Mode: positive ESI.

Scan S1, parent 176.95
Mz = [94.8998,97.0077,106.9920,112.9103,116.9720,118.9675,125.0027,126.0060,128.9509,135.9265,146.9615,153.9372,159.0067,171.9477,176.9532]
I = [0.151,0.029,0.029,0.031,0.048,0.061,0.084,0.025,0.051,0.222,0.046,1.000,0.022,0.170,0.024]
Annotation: Reads as inorganic or metal-containing ion. RT = 0.6 min

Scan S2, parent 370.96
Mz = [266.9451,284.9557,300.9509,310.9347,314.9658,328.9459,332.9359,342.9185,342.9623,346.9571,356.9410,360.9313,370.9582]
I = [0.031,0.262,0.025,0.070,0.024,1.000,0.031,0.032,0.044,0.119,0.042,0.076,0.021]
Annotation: Reads as inorganic or metal-containing ion. RT = 0.7 min

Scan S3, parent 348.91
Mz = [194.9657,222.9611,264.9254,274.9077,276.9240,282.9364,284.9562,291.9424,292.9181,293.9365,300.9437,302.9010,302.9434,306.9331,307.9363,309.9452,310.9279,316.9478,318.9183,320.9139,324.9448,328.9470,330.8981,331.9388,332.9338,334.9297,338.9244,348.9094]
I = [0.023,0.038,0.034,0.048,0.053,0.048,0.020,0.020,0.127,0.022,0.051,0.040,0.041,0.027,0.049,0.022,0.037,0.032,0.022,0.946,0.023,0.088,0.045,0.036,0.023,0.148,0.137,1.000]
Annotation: Reads as inorganic or metal-containing ion. RT = 0.7 min

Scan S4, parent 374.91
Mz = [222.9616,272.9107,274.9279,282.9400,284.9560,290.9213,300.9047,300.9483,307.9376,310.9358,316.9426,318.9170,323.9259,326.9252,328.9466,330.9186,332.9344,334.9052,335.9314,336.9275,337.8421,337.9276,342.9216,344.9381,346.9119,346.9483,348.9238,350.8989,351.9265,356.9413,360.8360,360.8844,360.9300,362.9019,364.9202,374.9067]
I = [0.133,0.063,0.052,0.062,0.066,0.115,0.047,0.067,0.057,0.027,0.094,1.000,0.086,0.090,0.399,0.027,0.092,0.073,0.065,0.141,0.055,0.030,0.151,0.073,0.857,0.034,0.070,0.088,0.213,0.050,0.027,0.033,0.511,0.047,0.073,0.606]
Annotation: Reads as inorganic or metal-containing ion. RT = 0.7 min

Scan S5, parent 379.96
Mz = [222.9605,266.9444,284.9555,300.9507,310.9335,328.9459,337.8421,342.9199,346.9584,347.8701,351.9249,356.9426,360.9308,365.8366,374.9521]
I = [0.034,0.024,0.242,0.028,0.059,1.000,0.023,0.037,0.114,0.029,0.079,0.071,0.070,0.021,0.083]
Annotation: Reads as inorganic or metal-containing ion. RT = 0.7 min

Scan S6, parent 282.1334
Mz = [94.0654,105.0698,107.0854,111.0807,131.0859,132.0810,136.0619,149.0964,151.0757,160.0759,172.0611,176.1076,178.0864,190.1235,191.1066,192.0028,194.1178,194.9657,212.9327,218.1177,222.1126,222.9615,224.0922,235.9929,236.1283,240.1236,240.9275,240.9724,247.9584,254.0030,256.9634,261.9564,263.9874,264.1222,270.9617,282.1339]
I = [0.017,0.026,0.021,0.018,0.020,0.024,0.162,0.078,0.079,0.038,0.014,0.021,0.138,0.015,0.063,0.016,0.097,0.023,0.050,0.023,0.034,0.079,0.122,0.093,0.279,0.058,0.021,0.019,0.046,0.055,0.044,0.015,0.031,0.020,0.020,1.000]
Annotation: By mass alone: 149.0964 C10H13O+, 136.0619 C5H6N5+, 132.0810 C9H10N+, 131.0859 C10H11+, 111.0807 C7H11O+, 107.0854 C8H11+, 105.0698 C8H9+, 94.0654 C6H8N+. Often a marker: 136.0619 (protonated adenine); isomers are possible. No confident formula. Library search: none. RT = 1.1 min

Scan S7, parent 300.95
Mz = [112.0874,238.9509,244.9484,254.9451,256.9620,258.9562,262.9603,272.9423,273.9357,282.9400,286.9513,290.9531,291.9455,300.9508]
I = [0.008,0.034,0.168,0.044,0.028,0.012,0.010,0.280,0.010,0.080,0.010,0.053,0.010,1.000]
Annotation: Reads as inorganic or metal-containing ion. RT = 1.5 min

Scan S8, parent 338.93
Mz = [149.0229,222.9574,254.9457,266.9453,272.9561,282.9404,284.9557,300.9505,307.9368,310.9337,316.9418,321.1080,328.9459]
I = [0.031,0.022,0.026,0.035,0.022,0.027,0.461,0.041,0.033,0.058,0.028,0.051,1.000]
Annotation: Reads as inorganic or metal-containing ion. RT = 1.7 min

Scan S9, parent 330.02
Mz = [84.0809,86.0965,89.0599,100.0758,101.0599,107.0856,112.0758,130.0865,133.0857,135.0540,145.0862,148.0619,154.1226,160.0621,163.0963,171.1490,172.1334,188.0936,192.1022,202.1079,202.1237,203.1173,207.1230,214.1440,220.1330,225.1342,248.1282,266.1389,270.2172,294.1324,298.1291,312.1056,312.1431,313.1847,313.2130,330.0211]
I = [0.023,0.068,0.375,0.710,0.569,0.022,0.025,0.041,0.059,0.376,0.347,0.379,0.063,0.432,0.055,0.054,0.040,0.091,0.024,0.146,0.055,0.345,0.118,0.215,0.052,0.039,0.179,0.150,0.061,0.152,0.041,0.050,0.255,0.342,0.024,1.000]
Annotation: By mass alone: 101.0599 C5H9O2+, 100.0758 C5H10NO+, 89.0599 C4H9O2+, 86.0965 C5H12N+. Often a marker: 89.0599 (polyethylene glycol unit); isomers are possible. No confident formula. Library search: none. RT = 2.6 min

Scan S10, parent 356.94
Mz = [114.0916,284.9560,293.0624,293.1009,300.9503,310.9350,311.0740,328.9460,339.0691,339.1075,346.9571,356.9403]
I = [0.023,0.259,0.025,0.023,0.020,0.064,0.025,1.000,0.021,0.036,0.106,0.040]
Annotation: Reads as inorganic or metal-containing ion. RT = 2.6 min

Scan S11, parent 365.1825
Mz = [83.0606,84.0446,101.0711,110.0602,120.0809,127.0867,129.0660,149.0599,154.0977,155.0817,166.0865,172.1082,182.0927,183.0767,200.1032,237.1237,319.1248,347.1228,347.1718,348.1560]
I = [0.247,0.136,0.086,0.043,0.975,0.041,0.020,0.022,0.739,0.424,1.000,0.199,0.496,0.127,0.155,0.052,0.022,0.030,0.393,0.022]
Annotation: By mass alone: 172.1082 C7H14N3O2+, 155.0817 C7H11N2O2+, 154.0977 C7H12N3O+, 120.0809 C8H10N+, 101.0711 C4H9N2O+, 84.0446 C4H6NO+, 83.0606 C4H7N2+. Often a marker: 120.0809 (phenylalanine immonium); isomers are possible. No confident formula. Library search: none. RT = 2.9 min

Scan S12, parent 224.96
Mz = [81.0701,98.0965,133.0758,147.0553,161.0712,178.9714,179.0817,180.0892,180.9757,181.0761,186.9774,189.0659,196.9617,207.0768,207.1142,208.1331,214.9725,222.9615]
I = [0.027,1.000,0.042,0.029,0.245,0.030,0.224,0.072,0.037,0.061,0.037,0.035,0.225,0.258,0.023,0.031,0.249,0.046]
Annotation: Reads as inorganic or metal-containing ion. A better scan would help confirm this. RT = 3.0 min

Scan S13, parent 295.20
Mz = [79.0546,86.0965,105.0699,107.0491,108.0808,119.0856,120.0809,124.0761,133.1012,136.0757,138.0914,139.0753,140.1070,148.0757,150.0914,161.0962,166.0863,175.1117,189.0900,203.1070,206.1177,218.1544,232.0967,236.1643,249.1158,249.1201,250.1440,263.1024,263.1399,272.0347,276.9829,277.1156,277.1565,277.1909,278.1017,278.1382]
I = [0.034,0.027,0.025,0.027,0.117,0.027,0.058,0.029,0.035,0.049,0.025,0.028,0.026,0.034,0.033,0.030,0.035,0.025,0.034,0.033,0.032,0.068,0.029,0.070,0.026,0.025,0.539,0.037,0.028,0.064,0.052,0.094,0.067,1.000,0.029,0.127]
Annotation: By mass alone: 120.0809 C8H10N+, 108.0808 C7H10N+. No confident formula. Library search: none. RT = 3.2 min

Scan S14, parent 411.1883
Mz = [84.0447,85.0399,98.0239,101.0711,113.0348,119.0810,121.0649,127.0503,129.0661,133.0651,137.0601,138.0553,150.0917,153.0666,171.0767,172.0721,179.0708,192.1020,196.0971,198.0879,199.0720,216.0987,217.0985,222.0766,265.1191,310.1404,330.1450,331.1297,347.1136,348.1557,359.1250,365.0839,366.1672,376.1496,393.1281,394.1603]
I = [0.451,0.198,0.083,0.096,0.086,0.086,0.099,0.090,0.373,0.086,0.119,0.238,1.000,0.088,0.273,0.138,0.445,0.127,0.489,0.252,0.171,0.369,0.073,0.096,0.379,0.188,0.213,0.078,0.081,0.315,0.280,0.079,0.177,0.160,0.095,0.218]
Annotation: By mass alone: 171.0767 C7H11N2O3+, 150.0917 C9H12NO+, 138.0553 C7H8NO2+, 129.0661 C5H9N2O2+, 127.0503 C5H7N2O2+, 121.0649 C8H9O+, 119.0810 C4H11N2O2+, 113.0348 C4H5N2O2+, 101.0711 C4H9N2O+, 98.0239 C4H4NO2+, 85.0399 C3H5N2O+, 84.0447 C4H6NO+. Often a marker: 84.0447 (glutamate or glutamine fragment); isomers are possible. No confident formula. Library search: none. RT = 3.3 min

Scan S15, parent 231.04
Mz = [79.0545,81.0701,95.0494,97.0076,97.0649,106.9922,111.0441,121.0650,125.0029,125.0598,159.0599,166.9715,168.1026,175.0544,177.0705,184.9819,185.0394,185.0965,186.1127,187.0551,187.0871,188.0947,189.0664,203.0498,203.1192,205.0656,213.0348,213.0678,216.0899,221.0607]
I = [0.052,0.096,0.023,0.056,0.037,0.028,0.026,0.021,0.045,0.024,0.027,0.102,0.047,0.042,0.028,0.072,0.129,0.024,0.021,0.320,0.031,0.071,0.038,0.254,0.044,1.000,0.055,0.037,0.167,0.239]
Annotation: By mass alone: 81.0701 C6H9+, 79.0545 C6H7+. No confident formula. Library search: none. RT = 3.3 min

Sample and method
Species named by the depositors: Pseudonitzschia
Mass spectrometer: Q-Exactive
Extract: unfiltered
Setting: coastal seawater site
Material: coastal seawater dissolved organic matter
Study: Pseudonitzschia Metabolomes
